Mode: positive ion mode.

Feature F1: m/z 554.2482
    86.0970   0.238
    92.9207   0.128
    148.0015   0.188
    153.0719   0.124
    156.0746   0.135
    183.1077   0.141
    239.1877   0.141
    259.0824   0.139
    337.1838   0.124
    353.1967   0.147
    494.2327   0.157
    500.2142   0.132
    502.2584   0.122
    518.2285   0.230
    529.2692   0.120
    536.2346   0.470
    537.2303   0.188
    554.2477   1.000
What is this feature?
Mass differences fit 2 H2O to 518.2285. Fragments with one fitting formula: 86.0970 C5H12N+. RT = 262 s

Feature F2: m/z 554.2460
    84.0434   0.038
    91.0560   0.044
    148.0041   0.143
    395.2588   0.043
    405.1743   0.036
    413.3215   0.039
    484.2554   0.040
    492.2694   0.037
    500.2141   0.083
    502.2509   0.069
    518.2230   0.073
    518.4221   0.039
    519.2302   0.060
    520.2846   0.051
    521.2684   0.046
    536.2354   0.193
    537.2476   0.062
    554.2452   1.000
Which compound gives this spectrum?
Mass differences fit H2O to 536.2354, 3 H2O to 500.2141. Formula candidates: C27H35F3N3O6+ 0.11. RT = 288 s

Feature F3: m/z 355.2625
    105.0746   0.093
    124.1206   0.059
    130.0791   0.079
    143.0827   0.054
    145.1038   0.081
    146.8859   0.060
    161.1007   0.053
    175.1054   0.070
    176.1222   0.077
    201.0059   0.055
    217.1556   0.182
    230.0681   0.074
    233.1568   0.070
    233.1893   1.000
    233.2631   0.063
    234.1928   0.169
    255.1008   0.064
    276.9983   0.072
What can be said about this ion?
Tentative composition C24H35O2+. RT = 309 s.
Peak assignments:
233.1893 C16H25O+ (loss of C8H10O)

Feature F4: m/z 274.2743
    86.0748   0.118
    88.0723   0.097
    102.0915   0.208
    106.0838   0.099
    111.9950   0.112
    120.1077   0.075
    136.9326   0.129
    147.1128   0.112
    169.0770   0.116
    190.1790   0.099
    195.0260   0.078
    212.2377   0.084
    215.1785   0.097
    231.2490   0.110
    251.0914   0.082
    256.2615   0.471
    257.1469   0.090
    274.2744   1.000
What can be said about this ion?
Tentative composition C16H36NO2+. RT = 337 s

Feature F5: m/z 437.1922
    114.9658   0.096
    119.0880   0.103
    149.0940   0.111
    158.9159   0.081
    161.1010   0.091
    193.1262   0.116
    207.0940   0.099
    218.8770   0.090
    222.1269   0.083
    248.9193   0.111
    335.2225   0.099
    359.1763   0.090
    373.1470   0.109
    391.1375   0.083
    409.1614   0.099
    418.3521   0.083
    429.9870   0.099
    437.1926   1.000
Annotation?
Tentative composition C24H30NaO6+. This scan alone may not settle the call. RT = 368 s

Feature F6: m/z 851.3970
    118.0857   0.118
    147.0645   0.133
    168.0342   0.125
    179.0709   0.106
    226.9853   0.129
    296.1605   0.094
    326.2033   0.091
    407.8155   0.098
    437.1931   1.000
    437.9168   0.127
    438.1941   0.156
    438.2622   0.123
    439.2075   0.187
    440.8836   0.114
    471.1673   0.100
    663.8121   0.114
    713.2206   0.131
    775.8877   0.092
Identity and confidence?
Tentative composition C48H60NaO12+. This scan alone may not settle the call. RT = 368 s.
Peak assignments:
147.0645 C6H11O4+
179.0709 C10H11O3+
437.1931 C24H30NaO6+
438.2622 C24H38O7+•
471.1673 C25H27O9+

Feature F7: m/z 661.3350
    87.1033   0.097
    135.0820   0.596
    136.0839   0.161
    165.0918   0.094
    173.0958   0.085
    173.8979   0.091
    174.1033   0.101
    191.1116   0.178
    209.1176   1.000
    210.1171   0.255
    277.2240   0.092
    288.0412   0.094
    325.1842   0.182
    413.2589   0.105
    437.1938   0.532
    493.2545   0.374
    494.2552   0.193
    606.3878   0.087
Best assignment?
Tentative composition C39H49O9+. This scan alone may not settle the call. RT = 375 s

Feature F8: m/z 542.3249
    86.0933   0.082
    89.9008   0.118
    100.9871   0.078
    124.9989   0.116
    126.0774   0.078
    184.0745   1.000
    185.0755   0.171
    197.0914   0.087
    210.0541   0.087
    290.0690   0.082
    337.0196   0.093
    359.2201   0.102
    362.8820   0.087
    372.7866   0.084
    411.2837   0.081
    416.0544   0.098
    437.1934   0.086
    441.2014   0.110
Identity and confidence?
A weak lead: LPC 20:5, C28H48NO7P, [M+H]+. This scan alone may not settle the call. RT = 375 s.
Peak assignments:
100.9871 C3HO4+
124.9989 C2H6O4P+
184.0745 C12H10NO+
210.0541 C13H8NO2+
441.2014 C22H34O7P+ (loss of C6H15N)

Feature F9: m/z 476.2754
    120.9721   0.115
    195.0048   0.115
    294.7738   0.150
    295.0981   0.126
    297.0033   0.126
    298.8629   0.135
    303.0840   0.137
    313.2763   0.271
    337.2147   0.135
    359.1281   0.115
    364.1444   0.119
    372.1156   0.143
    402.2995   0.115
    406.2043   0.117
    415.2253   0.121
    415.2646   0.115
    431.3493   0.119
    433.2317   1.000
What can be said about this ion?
A weak lead: LPE 16:0, C21H44NO7P, [M+Na]+. RT = 407 s

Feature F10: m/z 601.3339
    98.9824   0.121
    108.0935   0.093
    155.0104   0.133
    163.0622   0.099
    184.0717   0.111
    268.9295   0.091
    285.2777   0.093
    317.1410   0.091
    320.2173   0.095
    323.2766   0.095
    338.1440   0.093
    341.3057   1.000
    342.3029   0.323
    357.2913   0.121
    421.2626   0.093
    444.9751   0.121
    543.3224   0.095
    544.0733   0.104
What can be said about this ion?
A weak lead: LPI 18:0, C27H53O12P, [M+H]+. This scan alone may not settle the call. RT = 438 s.
Peak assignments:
155.0104 C3H8O5P+
285.2777 C18H37O2+
341.3057 C21H41O3+

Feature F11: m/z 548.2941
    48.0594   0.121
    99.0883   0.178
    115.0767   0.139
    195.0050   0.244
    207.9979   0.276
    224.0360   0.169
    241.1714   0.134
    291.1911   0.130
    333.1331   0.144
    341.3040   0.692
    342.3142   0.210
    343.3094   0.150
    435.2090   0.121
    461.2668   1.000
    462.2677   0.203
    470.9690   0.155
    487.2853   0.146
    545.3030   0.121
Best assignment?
A weak lead: LPS 18:0, C24H48NO9P, [M+Na]+. RT = 441 s.
Peak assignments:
207.9979 C3H8NNaO6P+
341.3040 C21H41O3+
342.3142 C22H41NNa+
461.2668 C23H42O7P+ (loss of CH6NNaO2)

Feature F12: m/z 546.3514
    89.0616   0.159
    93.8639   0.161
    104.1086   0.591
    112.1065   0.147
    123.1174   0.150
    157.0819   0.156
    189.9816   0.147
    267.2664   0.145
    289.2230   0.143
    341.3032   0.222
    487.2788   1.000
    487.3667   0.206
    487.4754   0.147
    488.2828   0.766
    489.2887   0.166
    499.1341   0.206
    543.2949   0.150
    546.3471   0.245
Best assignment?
A weak lead: LPC 18:0, C26H54NO7P, [M+Na]+. RT = 448 s

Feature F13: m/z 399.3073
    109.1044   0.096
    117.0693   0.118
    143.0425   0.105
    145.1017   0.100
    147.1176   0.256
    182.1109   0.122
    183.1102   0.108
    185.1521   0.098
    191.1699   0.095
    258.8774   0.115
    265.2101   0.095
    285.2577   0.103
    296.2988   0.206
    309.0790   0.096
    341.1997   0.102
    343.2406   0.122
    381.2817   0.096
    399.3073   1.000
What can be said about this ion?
Fragments with one fitting formula: 147.1176 C11H15+, 145.1017 C11H13+, 117.0693 C9H9+. RT = 477 s

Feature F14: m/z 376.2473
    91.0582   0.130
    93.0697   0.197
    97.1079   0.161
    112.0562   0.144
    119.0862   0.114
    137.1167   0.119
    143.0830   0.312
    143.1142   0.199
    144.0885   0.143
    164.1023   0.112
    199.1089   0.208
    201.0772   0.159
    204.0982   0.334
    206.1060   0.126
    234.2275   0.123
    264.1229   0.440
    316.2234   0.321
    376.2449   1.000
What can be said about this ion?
Fragments with one fitting formula: 119.0862 C9H11+, 93.0697 C7H9+. RT = 479 s

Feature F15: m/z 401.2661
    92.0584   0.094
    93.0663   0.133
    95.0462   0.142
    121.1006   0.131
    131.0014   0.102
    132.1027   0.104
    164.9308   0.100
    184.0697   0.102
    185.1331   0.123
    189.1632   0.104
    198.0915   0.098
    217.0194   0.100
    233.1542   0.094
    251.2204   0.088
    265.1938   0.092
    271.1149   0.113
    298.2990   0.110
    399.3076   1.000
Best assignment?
Tentative composition C23H38NaO4+. This ion alone may not settle the call. Much of the strong signal is not assigned to this ion. RT = 486 s

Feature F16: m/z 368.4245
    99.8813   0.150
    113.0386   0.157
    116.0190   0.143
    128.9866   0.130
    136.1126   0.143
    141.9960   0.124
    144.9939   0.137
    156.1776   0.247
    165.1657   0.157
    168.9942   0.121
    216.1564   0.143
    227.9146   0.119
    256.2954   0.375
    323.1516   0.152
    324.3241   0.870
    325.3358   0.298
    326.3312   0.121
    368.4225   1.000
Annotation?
Likely formula C25H54N ([M]+, ion C25H54N+). Much of the strong signal is not assigned to this ion. RT = 496 s

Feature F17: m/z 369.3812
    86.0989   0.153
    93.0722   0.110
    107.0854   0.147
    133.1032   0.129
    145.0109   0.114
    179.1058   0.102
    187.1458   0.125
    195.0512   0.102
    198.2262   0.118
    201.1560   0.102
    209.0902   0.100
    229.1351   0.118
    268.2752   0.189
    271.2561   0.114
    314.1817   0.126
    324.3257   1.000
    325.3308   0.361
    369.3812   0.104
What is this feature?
Tentative composition C23H49N2O+. This scan alone may not settle the call. RT = 510 s

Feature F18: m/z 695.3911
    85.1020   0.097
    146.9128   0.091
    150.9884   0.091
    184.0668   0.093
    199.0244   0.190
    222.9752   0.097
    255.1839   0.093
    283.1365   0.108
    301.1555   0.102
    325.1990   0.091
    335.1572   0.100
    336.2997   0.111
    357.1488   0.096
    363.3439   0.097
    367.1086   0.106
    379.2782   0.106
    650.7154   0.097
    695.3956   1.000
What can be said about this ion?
Tentative composition C39H60KO8+. This ion alone may not settle the call. RT = 517 s

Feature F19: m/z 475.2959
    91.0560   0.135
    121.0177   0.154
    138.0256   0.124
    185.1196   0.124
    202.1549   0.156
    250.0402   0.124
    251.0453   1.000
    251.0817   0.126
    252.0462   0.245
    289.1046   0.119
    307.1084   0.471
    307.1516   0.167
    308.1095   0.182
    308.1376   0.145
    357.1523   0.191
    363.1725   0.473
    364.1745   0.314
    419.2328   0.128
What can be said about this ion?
Tentative composition C28H44O4P+. RT = 524 s

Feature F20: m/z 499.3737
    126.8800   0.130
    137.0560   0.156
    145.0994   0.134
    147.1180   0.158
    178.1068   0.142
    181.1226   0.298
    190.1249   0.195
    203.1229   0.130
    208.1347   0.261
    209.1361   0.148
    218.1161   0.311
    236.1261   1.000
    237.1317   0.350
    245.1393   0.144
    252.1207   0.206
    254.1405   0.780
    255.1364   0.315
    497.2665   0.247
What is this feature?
Tentative composition C27H51N2O6+. This ion alone may not settle the call. RT = 533 s.
Peak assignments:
137.0560 C3H9N2O4+
178.1068 C7H16NO4+
181.1226 C11H17O2+
245.1393 C12H21O5+
254.1405 C16H18N2O+•
255.1364 C17H19O2+

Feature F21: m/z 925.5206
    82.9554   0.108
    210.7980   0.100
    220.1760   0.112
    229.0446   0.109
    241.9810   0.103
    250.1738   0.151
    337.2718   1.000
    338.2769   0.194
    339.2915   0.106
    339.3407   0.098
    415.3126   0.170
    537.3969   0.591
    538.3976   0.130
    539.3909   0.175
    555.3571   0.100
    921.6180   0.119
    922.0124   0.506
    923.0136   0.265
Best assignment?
[M+H]+ of C45H82O15P2; probably CCCCCC=CCC=CCCCCCCCC(=O)OCC(O)COP(=O)(O)OCC(O)COP(=O)(O)OCC(O)COC(=O)CCCCCCCC=CCC=CCCCCC or a near isomer. This scan alone may not settle the call. RT = 537 s.
Peak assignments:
337.2718 C21H37O3+
339.2915 C21H39O3+
539.3909 C31H55O7+
555.3571 C27H57O7P2+
Possible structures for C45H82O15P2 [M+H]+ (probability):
CCCCCC=CCC=CCCCCCCCC(=O)OCC(O)COP(=O)(O)OCC(O)COP(=O)(O)OCC(O)COC(=O)CCCCCCCC=CCC=CCCCCC: 0.31
DLCL 36:4, CCCCCC=CC=CCCCCCCCCC(=O)OCC(O)COP(=O)(O)OCC(O)COP(=O)(O)OCC(O)COC(=O)CCCCCCCCC=CC=CCCCCC: 0.04
CCC=CCC=CCC=CCCCCCCCC(=O)OCC(O)COP(=O)(O)OCC(O)COP(=O)(O)OCC(O)COC(=O)CCCCCCCC=CCCCCCCCC: 0.03
none of these: 0.62

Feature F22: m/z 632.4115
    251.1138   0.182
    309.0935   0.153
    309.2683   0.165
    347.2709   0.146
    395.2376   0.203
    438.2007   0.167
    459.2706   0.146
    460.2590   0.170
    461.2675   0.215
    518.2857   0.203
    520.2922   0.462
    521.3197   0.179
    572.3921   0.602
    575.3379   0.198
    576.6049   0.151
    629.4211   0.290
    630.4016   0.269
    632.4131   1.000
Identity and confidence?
Mass differences fit C2H4O2 to 572.3921. RT = 541 s

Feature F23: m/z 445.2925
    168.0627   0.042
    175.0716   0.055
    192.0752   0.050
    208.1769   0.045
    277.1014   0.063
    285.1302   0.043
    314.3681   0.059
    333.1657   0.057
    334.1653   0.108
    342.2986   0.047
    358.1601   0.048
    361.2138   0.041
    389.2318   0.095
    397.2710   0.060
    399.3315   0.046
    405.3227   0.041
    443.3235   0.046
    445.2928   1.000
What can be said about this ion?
Tentative composition C25H42NaO5+. This ion alone may not settle the call. RT = 544 s

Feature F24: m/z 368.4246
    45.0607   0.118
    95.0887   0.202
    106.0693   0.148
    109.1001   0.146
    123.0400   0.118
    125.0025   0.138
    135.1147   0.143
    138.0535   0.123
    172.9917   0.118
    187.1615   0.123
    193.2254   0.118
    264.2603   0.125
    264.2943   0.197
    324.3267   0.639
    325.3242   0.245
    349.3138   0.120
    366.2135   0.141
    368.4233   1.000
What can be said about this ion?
Tentative composition C25H54N+. Much of the strong signal is not assigned to this ion. RT = 555 s

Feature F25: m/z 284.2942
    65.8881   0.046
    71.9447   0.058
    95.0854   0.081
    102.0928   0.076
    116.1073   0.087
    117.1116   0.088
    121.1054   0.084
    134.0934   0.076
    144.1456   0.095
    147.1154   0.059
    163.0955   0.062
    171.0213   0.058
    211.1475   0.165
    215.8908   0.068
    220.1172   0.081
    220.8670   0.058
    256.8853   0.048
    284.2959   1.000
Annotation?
Ion formula C18H38NO+; adduct and structure open. This scan alone may not settle the call. RT = 558 s

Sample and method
Organism: Mus musculus
Acquired on: maXis
Preparation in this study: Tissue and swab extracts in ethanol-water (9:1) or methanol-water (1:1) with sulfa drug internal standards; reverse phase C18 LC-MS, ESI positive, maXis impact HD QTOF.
This injection: extract: ethanol-water (9:1); method: extraction ethanol-water (9:1); C18 positive ESI; genotype: specific pathogen free; sex: female; health: healthy
Project: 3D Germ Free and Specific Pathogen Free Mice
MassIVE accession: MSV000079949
